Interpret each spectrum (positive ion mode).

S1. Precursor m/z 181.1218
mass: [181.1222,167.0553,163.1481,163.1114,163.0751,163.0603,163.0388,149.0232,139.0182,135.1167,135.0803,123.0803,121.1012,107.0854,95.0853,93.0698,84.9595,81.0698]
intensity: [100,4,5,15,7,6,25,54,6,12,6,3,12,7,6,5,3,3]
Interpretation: Composition C11H17O2+; not identified further. RT = 0.2 min

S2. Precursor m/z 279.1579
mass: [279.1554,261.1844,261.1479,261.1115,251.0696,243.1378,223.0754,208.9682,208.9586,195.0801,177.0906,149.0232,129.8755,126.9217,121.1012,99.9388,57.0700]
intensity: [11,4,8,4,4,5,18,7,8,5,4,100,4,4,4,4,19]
ion: [null,null,"C16H21O3+ loss of H2O",null,null,"C16H19O2+ loss of 2 H2O",null,null,null,"C14H11O+ loss of C2H12O3",null,"C8H5O3+ loss of C8H18O",null,null,null,null,"C4H9+"]
Interpretation: Likely formula C16H22O4 ([M+H]+, ion C16H23O4+). Class: Benzene and substituted derivatives. RT = 0.3 min.
Possible structures for C16H22O4 [M+H]+ (probability): Dibutyl phthalate, CCCCOC(=O)c1ccccc1C(=O)OCCCC: 30%; Diisobutyl phthalate, CC(C)COC(=O)c1ccccc1C(=O)OCC(C)C: 19%; MEHP, CCCCC(CC)COC(=O)c1ccccc1C(=O)O: 4%; something else: 47%

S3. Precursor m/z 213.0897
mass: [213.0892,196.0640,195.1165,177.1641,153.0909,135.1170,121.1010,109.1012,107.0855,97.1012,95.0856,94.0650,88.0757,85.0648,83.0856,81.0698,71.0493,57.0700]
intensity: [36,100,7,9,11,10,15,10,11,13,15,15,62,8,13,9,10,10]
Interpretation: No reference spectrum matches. No formula scored well. Neutral losses: NH3 to 196.0640. Low-mass fragments fit 135.1170 C10H15+, 121.1010 C9H13+, 109.1012 C8H13+, 107.0855 C8H11+, 95.0856 C7H11+, 94.0650 C6H8N+, 88.0757 C4H10NO+, 83.0856 C6H11+, 81.0698 C6H9+, 71.0493 C4H7O+, 57.0700 C4H9+. RT = 0.3 min

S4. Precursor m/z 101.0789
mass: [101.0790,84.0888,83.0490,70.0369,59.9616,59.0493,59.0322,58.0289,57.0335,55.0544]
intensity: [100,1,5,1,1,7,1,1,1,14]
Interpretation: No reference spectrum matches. No formula scored well. RT = 0.4 min

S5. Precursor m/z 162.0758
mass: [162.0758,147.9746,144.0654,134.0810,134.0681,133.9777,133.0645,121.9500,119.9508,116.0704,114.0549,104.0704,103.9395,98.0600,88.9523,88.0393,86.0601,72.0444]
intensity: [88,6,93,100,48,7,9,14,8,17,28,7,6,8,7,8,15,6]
ion: ["precursor",null,"C6H10NO3+ loss of H2O","C5H12NO3+ loss of CO",null,null,null,null,null,"C5H10NO2+ loss of CH2O2","C5H8NO2+ loss of CH4O2","C4H10NO2+ loss of C2H2O2",null,"C5H8NO+ loss of CH2O2 + H2O",null,"C3H6NO2+ loss of C3H6O2","C4H8NO+ loss of C2H4O3","C3H6NO+ loss of C3H6O3"]
Interpretation: Likely formula C6H11NO4 ([M+H]+, ion C6H12NO4+). RT = 0.5 min

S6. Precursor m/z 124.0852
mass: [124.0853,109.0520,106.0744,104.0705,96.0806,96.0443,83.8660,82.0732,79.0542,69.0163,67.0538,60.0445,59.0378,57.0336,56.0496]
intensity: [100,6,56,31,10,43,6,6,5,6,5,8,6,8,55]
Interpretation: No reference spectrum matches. No formula scored well. Neutral losses: H2O to 106.0744. Low-mass fragments fit 96.0806 C6H10N+, 79.0542 C6H7+, 67.0538 C5H7+, 56.0496 C3H6N+. RT = 0.6 min

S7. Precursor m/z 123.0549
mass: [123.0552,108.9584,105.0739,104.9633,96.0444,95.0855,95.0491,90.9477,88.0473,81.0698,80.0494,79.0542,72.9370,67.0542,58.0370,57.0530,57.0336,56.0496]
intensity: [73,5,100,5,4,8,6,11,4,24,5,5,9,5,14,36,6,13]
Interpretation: Tentative composition C6H7N2O+. This spectrum alone may not be enough to confirm it. RT = 0.6 min

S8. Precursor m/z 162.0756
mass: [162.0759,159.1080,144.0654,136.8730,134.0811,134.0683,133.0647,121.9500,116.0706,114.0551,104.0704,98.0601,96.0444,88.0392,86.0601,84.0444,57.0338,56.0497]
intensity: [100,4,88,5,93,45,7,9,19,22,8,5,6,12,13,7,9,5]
ion: ["precursor",null,"C6H10NO3+ loss of H2O",null,"C5H12NO3+ loss of CO",null,null,null,"C5H10NO2+ loss of CH2O2","C5H8NO2+ loss of CH4O2","C4H10NO2+ loss of C2H2O2","C5H8NO+ loss of CH2O2 + H2O","C5H6NO+ loss of CH6O3","C3H6NO2+ loss of C3H6O2","C4H8NO+ loss of C2H4O3","C4H6NO+ loss of C2H6O3","C3H5O+ loss of C3H7NO3","C3H6N+ loss of C3H6O4"]
Interpretation: Likely formula C6H11NO4 ([M+H]+, ion C6H12NO4+). RT = 0.9 min

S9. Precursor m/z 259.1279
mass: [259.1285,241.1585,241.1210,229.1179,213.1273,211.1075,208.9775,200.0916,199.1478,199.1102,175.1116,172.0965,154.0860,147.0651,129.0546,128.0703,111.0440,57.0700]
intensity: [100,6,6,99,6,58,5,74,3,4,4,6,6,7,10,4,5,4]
ion: ["precursor",null,null,"C10H17N2O4+ loss of CH2O",null,"C10H15N2O3+ loss of CH4O2",null,"C9H14NO4+ loss of C2H5NO",null,null,null,"C8H14NO3+ loss of C3H5NO2","C8H12NO2+ loss of C3H7NO3","C6H11O4+ loss of C5H8N2O","C6H9O3+ loss of C5H10N2O2",null,"C6H7O2+ loss of C5H12N2O3",null]
Interpretation: Tentative composition C11H19N2O5+. RT = 1.0 min

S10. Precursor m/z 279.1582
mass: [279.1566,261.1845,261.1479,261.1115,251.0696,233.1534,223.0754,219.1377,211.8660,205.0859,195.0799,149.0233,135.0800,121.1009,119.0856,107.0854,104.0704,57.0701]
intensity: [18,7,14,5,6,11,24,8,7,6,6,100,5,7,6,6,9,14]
ion: ["precursor",null,"C16H21O3+ loss of H2O",null,null,"C15H21O2+ loss of CH2O2",null,"C14H19O2+ loss of C2H4O2",null,"C12H13O3+ loss of C4H10O","C14H11O+ loss of C2H12O3","C8H5O3+ loss of C8H18O","C9H11O+ loss of C7H12O3","C9H13+ loss of C7H10O4","C9H11+ loss of C7H12O4","C8H11+ loss of C8H12O4",null,"C4H9+"]
Interpretation: Tentatively Dibutyl phthalate, CCCCOC(=O)c1ccccc1C(=O)OCCCC or a related isomer (C16H22O4, [M+H]+). Class: Benzene and substituted derivatives. RT = 1.0 min.
Possible structures for C16H22O4 [M+H]+ (probability): Dibutyl phthalate, CCCCOC(=O)c1ccccc1C(=O)OCCCC: 26%; Butyl isobutyl phthalate, CCCCOC(=O)c1ccccc1C(=O)OCC(C)C: 20%; Octyl hydrogen phthalate, CCCCCCCCOC(=O)c1ccccc1C(=O)O: 3%; something else: 51%

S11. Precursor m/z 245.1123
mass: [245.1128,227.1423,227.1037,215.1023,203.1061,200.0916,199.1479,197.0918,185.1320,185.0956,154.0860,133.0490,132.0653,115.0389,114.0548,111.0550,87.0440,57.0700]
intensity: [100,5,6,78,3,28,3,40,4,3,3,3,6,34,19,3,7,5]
ion: ["precursor",null,"C10H15N2O4+ loss of H2O","C9H15N2O4+ loss of CH2O",null,"C9H14NO4+ loss of CH3NO",null,"C9H13N2O3+ loss of CH4O2",null,null,null,"C5H9O4+ loss of C5H8N2O","C5H10NO3+ loss of C5H7NO2","C5H7O3+ loss of C5H10N2O2","C5H8NO2+ loss of C5H9NO3","C5H7N2O+ loss of C5H10O4","C4H7O2+ loss of C6H10N2O3","C4H9+ loss of C6H8N2O5"]
Interpretation: Tentative composition C10H17N2O5+. This spectrum alone may not be enough to confirm it. RT = 1.0 min.
Possible structures for C10H16N2O5 [M+H]+ (probability): Palythine, COC1=C(NCC(=O)O)CC(O)(CO)CC1=N: 39%; something else: 61%

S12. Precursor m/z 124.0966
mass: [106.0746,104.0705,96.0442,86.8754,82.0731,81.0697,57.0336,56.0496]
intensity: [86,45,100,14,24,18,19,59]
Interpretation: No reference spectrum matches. No formula scored well. RT = 1.3 min

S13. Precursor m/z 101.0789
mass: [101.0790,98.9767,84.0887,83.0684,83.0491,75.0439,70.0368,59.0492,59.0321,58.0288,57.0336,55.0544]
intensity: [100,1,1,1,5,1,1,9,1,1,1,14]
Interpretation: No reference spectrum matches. No formula scored well. RT = 1.4 min

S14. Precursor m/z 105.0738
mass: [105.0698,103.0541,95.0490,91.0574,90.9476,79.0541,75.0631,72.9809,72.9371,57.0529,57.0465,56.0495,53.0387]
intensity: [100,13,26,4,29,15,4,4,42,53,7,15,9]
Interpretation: Tentative composition C4H10NO2+. The selected precursor is its M+1 isotope peak. RT = 1.5 min

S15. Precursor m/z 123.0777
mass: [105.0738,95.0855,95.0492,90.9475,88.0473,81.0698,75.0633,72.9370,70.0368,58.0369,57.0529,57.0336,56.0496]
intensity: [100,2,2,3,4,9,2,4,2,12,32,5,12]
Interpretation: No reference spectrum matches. No formula scored well. Low-mass fragments fit 81.0698 C6H9+, 57.0336 C3H5O+, 56.0496 C3H6N+. RT = 1.5 min

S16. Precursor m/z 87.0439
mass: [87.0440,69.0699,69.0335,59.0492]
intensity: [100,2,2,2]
ion: ["precursor",null,"C4H5O+ loss of H2O","C3H7O+ loss of CO"]
Interpretation: Likely formula C4H6O2 ([M+H]+, ion C4H7O2+). This scan alone may not settle the call. RT = 1.5 min.
Possible structures for C4H6O2 [M+H]+ (probability): gamma-Butyrolactone, O=C1CCCO1: 29%; CC(=O)C(C)=O: 6%; Crotonic acid, CC=CC(=O)O: 5%; something else: 60%

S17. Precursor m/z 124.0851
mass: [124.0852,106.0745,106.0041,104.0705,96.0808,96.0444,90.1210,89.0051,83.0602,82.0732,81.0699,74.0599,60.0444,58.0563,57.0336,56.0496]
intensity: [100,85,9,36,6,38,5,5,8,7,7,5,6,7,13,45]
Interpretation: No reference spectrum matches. No formula scored well. Neutral losses: H2O to 106.0745. Low-mass fragments fit 96.0808 C6H10N+, 83.0602 C4H7N2+, 81.0699 C6H9+, 56.0496 C3H6N+. RT = 1.6 min

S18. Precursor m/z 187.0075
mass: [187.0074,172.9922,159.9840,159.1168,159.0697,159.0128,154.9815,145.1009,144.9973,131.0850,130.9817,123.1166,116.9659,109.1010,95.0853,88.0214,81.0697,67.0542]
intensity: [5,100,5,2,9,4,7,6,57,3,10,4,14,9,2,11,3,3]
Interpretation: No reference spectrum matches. No formula scored well. Neutral losses: C2H2O to 144.9973. RT = 2.0 min

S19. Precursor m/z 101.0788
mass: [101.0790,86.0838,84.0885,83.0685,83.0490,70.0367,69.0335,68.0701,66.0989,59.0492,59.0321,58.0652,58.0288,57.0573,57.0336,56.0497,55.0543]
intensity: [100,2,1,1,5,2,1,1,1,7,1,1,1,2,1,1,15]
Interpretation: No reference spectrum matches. No formula scored well. Neutral losses: CH5N to 70.0367. RT = 2.0 min

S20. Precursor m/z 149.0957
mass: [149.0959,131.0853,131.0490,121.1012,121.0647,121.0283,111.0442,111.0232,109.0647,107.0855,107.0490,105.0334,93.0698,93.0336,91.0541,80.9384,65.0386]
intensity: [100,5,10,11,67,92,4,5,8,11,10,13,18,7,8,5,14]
ion: ["precursor","C10H11+ loss of H2O",null,"C9H13+ loss of CO","C8H9O+ loss of C2H4",null,null,null,"C7H9O+ loss of C3H4","C8H11+ loss of C2H2O","C7H7O+ loss of C3H6","C7H5O+ loss of C3H8","C7H9+ loss of C3H4O","C6H5O+ loss of C4H8","C7H7+ loss of C3H6O",null,"C5H5+ loss of C5H8O"]
Interpretation: Composition C10H13O+; not identified further. RT = 2.1 min

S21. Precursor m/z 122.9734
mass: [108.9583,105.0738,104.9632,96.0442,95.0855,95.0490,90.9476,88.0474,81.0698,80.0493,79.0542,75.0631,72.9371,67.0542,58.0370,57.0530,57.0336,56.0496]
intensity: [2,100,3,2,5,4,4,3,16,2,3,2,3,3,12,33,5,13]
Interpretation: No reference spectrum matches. No formula scored well. RT = 2.2 min

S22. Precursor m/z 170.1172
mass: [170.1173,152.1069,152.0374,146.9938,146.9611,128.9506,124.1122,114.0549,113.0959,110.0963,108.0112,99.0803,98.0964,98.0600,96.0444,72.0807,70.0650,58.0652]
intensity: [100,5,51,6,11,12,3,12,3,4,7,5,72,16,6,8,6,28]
ion: ["precursor","C9H14NO+ loss of H2O",null,null,null,null,"C8H14N+ loss of CH2O2","C5H8NO2+ loss of C4H8",null,"C7H12N+ loss of C2H4O2",null,"C6H11O+ loss of C3H5NO","C6H12N+ loss of C3H4O2","C5H8NO+ loss of C4H8O","C5H6NO+ loss of C4H10O","C4H10N+ loss of C5H6O2","C4H8N+ loss of C5H8O2","C3H8N+ loss of C6H8O2"]
Interpretation: Likely formula C9H15NO2 ([M+H]+, ion C9H16NO2+). RT = 2.4 min

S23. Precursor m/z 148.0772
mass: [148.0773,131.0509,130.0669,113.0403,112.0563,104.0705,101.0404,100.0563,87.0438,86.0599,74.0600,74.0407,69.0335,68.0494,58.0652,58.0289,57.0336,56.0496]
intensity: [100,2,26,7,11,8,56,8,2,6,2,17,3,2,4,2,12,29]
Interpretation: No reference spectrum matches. No formula scored well. Neutral losses: H2O to 130.0669, H2O + NH3 to 113.0403, 2 H2O to 112.0563. Low-mass fragments fit 86.0599 C4H8NO+, 58.0652 C3H8N+, 57.0336 C3H5O+, 56.0496 C3H6N+. RT = 2.5 min

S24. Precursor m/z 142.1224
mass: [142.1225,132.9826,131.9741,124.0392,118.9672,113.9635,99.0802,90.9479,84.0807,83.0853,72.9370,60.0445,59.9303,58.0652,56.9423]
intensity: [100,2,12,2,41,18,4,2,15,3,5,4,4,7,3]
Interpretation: Tentative composition C8H16NO+. RT = 2.5 min

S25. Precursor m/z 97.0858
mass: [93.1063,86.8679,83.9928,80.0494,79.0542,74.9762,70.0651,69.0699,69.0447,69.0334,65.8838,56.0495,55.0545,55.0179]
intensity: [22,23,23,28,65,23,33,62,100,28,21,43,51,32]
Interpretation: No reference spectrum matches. No formula scored well. RT = 2.5 min

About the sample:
MS platform: Q Exactive HF
Setting: river, Luxembourg monitoring
Extract: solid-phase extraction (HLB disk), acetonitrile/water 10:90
Method: LC-HRMS Q Exactive HF, positive mode
Material: river surface water
Title: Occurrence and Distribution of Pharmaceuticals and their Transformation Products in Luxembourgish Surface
